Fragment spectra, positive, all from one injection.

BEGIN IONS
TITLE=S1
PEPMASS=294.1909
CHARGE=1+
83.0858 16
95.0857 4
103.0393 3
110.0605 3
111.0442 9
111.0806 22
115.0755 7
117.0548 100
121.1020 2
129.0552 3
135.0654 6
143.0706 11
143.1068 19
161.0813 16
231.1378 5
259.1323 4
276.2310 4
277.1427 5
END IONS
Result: Likely formula C13H24O6 ([M+NH4]+, ion C13H28NO6+). Confidence 0.84. Eluted at 479 s.
Fragment ions: 161.0813 C7H13O4+; 143.1068 C8H15O2+; 143.0706 C7H11O3+; 135.0654 C5H11O4+; 117.0548 C5H9O3+; 115.0755 C6H11O2+; 111.0806 C7H11O+; 111.0442 C6H7O2+; 83.0858 C6H11+

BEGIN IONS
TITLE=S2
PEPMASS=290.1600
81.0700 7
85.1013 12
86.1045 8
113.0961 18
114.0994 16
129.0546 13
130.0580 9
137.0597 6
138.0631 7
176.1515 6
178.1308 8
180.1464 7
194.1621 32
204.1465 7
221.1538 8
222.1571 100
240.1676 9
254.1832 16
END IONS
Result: Best ion formula, uncertain: C13H24NO6+. A better scan would help confirm this. Some main peaks are unassigned, so the spectrum may be mixed. Eluted at 479 s.

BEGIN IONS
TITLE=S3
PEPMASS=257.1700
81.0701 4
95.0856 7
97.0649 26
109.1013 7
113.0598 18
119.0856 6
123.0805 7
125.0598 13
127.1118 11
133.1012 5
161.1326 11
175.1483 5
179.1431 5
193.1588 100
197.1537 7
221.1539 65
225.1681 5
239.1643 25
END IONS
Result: Small ions: 127.1118 C8H15O+, 123.0805 C8H11O+, 109.1013 C8H13+, 97.0649 C6H9O+, 95.0856 C7H11+. Formula: undetermined. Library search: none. Eluted at 480 s.

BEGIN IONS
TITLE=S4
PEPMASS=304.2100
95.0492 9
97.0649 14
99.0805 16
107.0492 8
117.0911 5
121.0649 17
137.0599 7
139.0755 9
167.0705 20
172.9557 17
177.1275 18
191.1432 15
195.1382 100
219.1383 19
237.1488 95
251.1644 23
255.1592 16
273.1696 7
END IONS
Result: Small ions: 117.0911 C6H13O2+, 99.0805 C6H11O+, 97.0649 C6H9O+, 95.0492 C6H7O+. Formula: undetermined. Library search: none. Eluted at 481 s.

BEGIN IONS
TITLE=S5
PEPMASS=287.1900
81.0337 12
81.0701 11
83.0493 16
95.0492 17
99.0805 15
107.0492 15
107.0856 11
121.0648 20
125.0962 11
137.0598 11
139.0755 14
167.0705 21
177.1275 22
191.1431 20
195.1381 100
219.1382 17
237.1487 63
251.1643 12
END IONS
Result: Small ions: 125.0962 C8H13O+, 107.0856 C8H11+, 99.0805 C6H11O+, 95.0492 C6H7O+, 83.0493 C5H7O+, 81.0701 C6H9+, 81.0337 C5H5O+. Formula: undetermined. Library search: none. Eluted at 482 s.

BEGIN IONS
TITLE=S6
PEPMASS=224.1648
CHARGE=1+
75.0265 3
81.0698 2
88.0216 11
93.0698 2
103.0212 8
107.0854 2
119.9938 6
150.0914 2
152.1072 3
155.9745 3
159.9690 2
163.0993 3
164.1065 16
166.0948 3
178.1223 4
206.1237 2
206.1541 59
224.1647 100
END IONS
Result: Likely formula C13H21NO2 ([M+H]+, ion C13H22NO2+). Confidence 0.83. Eluted at 482 s.
Fragment ions: 224.1647 precursor; 206.1541 C13H20NO+; 178.1223 C11H16NO+; 164.1065 C10H14NO+; 152.1072 C9H14NO+

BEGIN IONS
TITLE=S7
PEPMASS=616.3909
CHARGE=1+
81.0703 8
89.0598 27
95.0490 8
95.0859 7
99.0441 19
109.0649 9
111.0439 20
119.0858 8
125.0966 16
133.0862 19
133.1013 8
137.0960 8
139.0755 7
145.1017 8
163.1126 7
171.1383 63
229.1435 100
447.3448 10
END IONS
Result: Best ion formula, uncertain: C28H58NO13+. This spectrum alone may not be enough to confirm it. Confidence 0.62. Eluted at 485 s.
Fragment ions: 229.1435 C12H21O4+; 171.1383 C10H19O2+; 163.1126 C11H15O+; 145.1017 C11H13+; 139.0755 C8H11O2+; 137.0960 C9H13O+; 133.1013 C10H13+; 133.0862 C6H13O3+; 125.0966 C8H13O+; 119.0858 C9H11+; 111.0439 C6H7O2+; 109.0649 C7H9O+; 99.0441 C5H7O2+; 95.0859 C7H11+; 95.0490 C6H7O+; 89.0598 C4H9O2+; 81.0703 C6H9+

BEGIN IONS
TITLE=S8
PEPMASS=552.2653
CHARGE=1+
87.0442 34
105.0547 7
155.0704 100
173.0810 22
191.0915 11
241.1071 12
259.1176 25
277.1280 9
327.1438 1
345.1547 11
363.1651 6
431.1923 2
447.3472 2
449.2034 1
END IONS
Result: [M+NH4]+ of C24H38O13, probably CC(O)CC(=O)OC(C)CC(=O)OC(C)CC(=O)OC(C)CC(=O)OC(C)CC(=O)OC(C)CC(=O)O. Confidence 0.76. Eluted at 485 s.
Fragment ions: 363.1651 C16H27O9+; 345.1547 C16H25O8+; 277.1280 C12H21O7+; 259.1176 C12H19O6+; 241.1071 C12H17O5+; 191.0915 C8H15O5+; 173.0810 C8H13O4+; 155.0704 C8H11O3+; 105.0547 C4H9O3+; 87.0442 C4H7O2+
Possible structures for C24H38O13 [M+NH4]+ (probability): CC(O)CC(=O)OC(C)CC(=O)OC(C)CC(=O)OC(C)CC(=O)OC(C)CC(=O)OC(C)CC(=O)O: 0.76; none of these: 0.24

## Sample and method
Source given for the study: environmental samples
Instrument: Q Exactive
Material: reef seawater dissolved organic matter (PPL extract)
Setting: coral reef, Moorea
Extract: solid-phase extraction (PPL)
Dataset: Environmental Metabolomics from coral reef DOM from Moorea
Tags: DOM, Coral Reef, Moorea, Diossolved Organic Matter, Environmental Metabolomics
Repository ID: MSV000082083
